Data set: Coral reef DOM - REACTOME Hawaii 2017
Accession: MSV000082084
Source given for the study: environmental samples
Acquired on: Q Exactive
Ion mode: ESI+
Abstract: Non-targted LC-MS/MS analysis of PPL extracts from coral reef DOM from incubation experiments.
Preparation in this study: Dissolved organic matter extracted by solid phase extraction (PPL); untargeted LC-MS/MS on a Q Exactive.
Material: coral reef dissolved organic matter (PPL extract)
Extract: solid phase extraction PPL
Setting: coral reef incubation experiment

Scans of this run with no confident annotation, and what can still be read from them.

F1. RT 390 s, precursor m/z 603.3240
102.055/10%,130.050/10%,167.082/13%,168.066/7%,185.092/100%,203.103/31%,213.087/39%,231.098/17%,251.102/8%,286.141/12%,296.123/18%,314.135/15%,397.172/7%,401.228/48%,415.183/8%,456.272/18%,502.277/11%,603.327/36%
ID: Small ions: 168.066 C8H10NO3+, 167.082 C8H11N2O2+, 130.050 C5H8NO3+, 102.055 C4H8NO2+. No confident formula. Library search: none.

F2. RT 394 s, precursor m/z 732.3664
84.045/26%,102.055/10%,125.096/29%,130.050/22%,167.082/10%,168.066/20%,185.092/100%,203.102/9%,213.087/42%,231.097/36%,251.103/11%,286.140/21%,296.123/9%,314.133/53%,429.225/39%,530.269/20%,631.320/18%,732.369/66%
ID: Small ions: 168.066 C8H10NO3+, 167.082 C8H11N2O2+, 130.050 C5H8NO3+, 125.096 C8H13O+, 102.055 C4H8NO2+, 84.045 C4H6NO+. Possible markers: 84.045 (glutamate or glutamine fragment). No confident formula. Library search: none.

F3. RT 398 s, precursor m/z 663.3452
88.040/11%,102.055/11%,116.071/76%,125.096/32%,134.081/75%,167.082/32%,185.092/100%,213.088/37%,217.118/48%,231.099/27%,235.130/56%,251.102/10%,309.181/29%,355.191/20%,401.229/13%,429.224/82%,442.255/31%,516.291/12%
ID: Small ions: 167.082 C8H11N2O2+, 134.081 C5H12NO3+, 125.096 C8H13O+, 116.071 C5H10NO2+, 102.055 C4H8NO2+, 88.040 C3H6NO2+. No confident formula. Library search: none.
